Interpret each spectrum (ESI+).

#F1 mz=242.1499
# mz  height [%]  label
84.044  28  C4H6NO+
86.096  67  C5H12N+
113.071  2
129.066  10  C5H9N2O2+
131.118  3
141.066  9  C6H9N2O2+
197.128  100  C10H17N2O2+
225.123  13  C11H17N2O3+
Identity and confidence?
Tentatively CC(C)CC1NC(=O)C(CCC(N)=O)NC1=O or a related isomer (C11H19N3O3, [M+H]+). (p = 0.63). Retention 1.6 min.
Possible structures for C11H19N3O3 [M+H]+ (probability): CC(C)CC1NC(=O)C(CCC(N)=O)NC1=O (0.63); 3-(5-butan-2-yl-3,6-dioxopiperazin-2-yl)propanamide, CCC(C)C1NC(=O)C(CCC(N)=O)NC1=O (in silico) (0.03); something else (0.34)

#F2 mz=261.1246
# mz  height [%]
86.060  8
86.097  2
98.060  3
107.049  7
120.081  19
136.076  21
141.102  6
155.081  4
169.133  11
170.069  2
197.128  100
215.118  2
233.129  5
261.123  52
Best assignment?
C14H17N2O3+; most likely C14H16N2O3 as [M+H]+. No structure assigned. Retention 1.4 min.

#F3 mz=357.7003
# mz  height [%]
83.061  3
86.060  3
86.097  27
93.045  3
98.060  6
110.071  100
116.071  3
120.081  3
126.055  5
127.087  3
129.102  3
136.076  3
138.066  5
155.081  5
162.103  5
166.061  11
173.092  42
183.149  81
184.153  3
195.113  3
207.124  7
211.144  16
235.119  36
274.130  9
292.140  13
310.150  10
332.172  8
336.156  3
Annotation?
By mass alone: 138.066 C6H8N3O+, 110.071 C5H8N3+, 98.060 C5H8NO+, 86.097 C5H12N+. Retention 1.6 min.

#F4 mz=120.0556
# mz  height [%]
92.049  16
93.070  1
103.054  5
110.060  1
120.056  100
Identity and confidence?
The ion is C6H6N3+. Retention 1.7 min.

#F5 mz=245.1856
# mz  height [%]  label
84.044  11  C4H6NO+
85.048  4
86.048  2
86.096  100  C5H12N+
87.100  6
132.102  11  C6H14NO2+
133.105  5
134.107  7
197.128  5  C10H17N2O2+
199.134  11
245.186  6  C12H25N2O3+ (precursor)
What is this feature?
Likely Leucylleucine, CC(C)CC(N)C(=O)NC(CC(C)C)C(=O)O or a close isomer (C12H24N2O3, [M+H]+). (p = 0.82). Retention 1.8 min.
Possible structures for C12H24N2O3 [M+H]+ (probability): Leucylleucine, CC(C)CC(N)C(=O)NC(CC(C)C)C(=O)O (0.23); H-Leu-Ile-OH, CCC(C)C(NC(=O)C(N)CC(C)C)C(=O)O (0.11); H-Ile-Leu-OH, CCC(C)C(N)C(=O)NC(CC(C)C)C(=O)O (0.06); Isoleucylisoleucine, CCC(C)C(N)C(=O)NC(C(=O)O)C(C)CC (0.03); something else (0.57)

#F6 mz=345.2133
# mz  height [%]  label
86.060  2
86.097  100  C5H12N+
120.081  2
129.102  5  C6H13N2O+
136.076  25  C8H10NO+
143.118  54  C7H15N2O+
145.134  7  C7H17N2O+
157.097  11  C7H13N2O2+
171.113  31  C8H15N2O2+
175.108  26  C7H15N2O3+
189.123  30  C8H17N2O3+
225.160  7  C12H21N2O2+
246.145  9  C10H20N3O4+
270.181  11  C13H24N3O3+
Best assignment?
C15H29N4O5+; most likely C15H28N4O5 as [M+H]+. No structure assigned. (p = 0.81). Retention 1.5 min.

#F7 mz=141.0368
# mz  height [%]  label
78.047  6  C6H6+•
79.054  4  C6H7+
94.041  1
95.049  1
95.086  2
99.091  1
111.044  2
113.071  2
124.034  20  C7H8S+•
125.006  1  C6H5OS+
126.013  15  C6H6OS+•
141.037  100  C7H9OS+ (precursor)
What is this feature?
C7H9OS+; most likely C7H8OS as [M+H]+. No structure assigned. (p = 0.82). Retention 1.6 min.
Possible structures for C7H8OS [M+H]+ (probability): Methyl phenyl sulfoxide, C[S+]([O-])c1ccccc1 (0.45); something else (0.55)

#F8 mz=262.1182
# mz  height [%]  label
85.040  12  C3H5N2O+
118.065  2
120.081  2
130.065  16  C9H8N+
132.081  29  C9H10N+
144.081  3
146.060  16  C9H8NO+
159.092  9  C10H11N2+
170.060  5  C11H8NO+
171.092  4
187.087  9  C11H11N2O+
188.071  100  C11H10NO2+
198.102  4
199.086  3
205.097  30  C11H13N2O2+
216.113  24  C12H14N3O+
244.108  13  C13H14N3O2+
262.119  17  C13H16N3O3+ (precursor)
Identity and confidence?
Tentatively Glycyl-tryptophan, NCC(=O)NC(Cc1c[nH]c2ccccc12)C(=O)O or a related isomer (C13H15N3O3, [M+H]+). Class: Carboxylic acids and derivatives. (p = 0.68). Retention 1.5 min.
Possible structures for C13H15N3O3 [M+H]+ (probability): Glycyl-tryptophan, NCC(=O)NC(Cc1c[nH]c2ccccc12)C(=O)O (0.68); something else (0.32)

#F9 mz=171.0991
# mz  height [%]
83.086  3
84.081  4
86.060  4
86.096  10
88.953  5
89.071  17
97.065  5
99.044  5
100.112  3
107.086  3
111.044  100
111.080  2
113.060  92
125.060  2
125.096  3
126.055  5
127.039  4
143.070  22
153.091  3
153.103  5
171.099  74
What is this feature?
The ion is C7H16NaO3+. This ion alone may not settle the call. Retention 1.5 min.

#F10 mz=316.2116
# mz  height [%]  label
81.070  2
84.081  3
85.065  4  C5H9O+
86.097  9  C5H12N+
87.044  14  C4H7O2+
87.055  2
99.044  4  C5H7O2+
102.091  5  C5H12NO+
115.039  4  C5H7O3+
116.071  31  C5H10NO2+
116.107  8  C6H14NO+
123.117  7  C9H15+
128.107  2
146.060  3
159.065  19  C7H11O4+
173.128  21
175.097  4  C8H15O4+
176.092  20  C7H14NO4+
201.123  4
216.123  81  C10H18NO4+
316.212  100  C16H30NO5+ (precursor)
What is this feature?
[M+H]+ of C16H29NO5; best candidate, uncertain: COC(=O)CCC(=O)OCCN1C(C)(C)CC(O)CC1(C)C. (p = 0.65). Retention 1.4 min.
Possible structures for C16H29NO5 [M+H]+ (probability): COC(=O)CCC(=O)OCCN1C(C)(C)CC(O)CC1(C)C (0.65); C=C(CC(=O)OC)OOCCN1C(C)(C)CC(O)CC1(C)C (0.07); COC(=O)CCC(=O)OCCN1C(C)(C)CCC(O)C1(C)C (0.03); something else (0.25)

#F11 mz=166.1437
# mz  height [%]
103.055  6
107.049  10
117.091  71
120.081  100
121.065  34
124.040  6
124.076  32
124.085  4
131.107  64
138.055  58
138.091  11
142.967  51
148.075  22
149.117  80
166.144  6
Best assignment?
The ion is C7H20NO3+. A better scan would help confirm this. Retention 1.5 min.

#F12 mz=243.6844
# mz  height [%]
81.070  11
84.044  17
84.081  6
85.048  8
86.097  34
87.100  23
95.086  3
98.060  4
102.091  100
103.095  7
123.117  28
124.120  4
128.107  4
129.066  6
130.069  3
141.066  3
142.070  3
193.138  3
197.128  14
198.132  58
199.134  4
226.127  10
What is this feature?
Unassigned. Retention 1.4 min.

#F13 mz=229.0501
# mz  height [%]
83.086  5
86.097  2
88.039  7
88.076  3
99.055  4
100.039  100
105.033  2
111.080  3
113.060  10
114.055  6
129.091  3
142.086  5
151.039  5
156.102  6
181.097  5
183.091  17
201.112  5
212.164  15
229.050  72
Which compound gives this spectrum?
By mass alone: 114.055 C5H8NO2+, 100.039 C4H6NO2+, 88.039 C3H6NO2+. Retention 1.8 min.

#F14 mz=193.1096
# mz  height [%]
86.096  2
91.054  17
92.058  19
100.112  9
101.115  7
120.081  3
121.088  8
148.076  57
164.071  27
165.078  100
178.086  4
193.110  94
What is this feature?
Losses from the precursor: C2H4 to 165.078. By mass alone: 100.112 C6H14N+. Retention 1.7 min.

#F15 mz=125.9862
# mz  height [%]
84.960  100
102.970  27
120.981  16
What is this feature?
Likely calcium adduct ion: CaC3H4NO2+. (p = 0.65). Retention 1.4 min.

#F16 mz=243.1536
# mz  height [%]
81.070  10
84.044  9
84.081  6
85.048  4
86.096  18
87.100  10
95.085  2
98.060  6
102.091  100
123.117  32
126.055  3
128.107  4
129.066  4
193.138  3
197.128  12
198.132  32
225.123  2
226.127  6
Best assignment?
Losses from the precursor: CH3NO to 198.132. By mass alone: 123.117 C9H15+, 102.091 C5H12NO+, 98.060 C5H8NO+, 86.096 C5H12N+, 84.081 C5H10N+, 84.044 C4H6NO+, 81.070 C6H9+. Retention 1.4 min.

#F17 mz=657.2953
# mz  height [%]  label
75.055  4  C2H7N2O+
86.060  12  C4H8NO+
86.096  8  C5H12N+
100.039  8  C4H6NO2+
110.071  8  C5H8N3+
112.087  12  C5H10N3+
113.071  4  C5H9N2O+
115.087  14  C5H11N2O+
127.087  6  C6H11N2O+
129.102  5  C6H13N2O+
136.076  31  C8H10NO+
140.082  9  C6H10N3O+
143.082  5  C6H11N2O2+
152.082  4  C7H10N3O+
155.082  4  C7H11N2O2+
157.061  8  C6H9N2O3+
169.134  4  C9H17N2O+
171.076  10  C7H11N2O3+
172.108  6  C7H14N3O2+
180.077  3  C8H10N3O2+
197.103  35  C8H13N4O2+
285.167  5  C11H21N6O3+
296.135  6  C12H18N5O4+
313.161  11
331.172  7
345.144  4
494.235  11  C21H32N7O7+
657.295  100  C30H41N8O9+ (precursor)
Annotation?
C30H41N8O9+; most likely C30H40N8O9 as [M+H]+. No structure assigned. (p = 0.86). Retention 1.8 min.
Possible structures for C30H40N8O9 [M+H]+ (probability): CC(=O)NCC(=O)NCC(=O)NC(CCCNC(=N)N)C(=O)NC(Cc1ccc(O)cc1)C(=O)NC(Cc1ccc(O)cc1)C(=O)O (in silico) (0.10); something else (0.90)

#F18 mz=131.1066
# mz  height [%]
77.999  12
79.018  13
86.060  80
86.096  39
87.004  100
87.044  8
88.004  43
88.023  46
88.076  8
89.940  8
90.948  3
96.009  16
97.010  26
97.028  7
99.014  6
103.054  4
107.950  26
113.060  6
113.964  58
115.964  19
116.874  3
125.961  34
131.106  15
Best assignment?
By mass alone: 88.076 C4H10NO+, 87.044 C4H7O2+, 86.096 C5H12N+, 86.060 C4H8NO+. Retention 1.5 min.

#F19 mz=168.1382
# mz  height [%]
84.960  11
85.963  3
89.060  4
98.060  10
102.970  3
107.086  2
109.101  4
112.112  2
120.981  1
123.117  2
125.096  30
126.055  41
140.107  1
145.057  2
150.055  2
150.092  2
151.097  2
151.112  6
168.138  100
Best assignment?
The ion is C10H18NO+. Retention 1.4 min.

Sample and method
Organism: Homo sapiens
Acquired on: Q Exactive
This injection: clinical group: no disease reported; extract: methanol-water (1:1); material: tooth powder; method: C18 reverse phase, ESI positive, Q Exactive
Data set: phase2 1000 teeth
Keywords: Teeth, Stains
MassIVE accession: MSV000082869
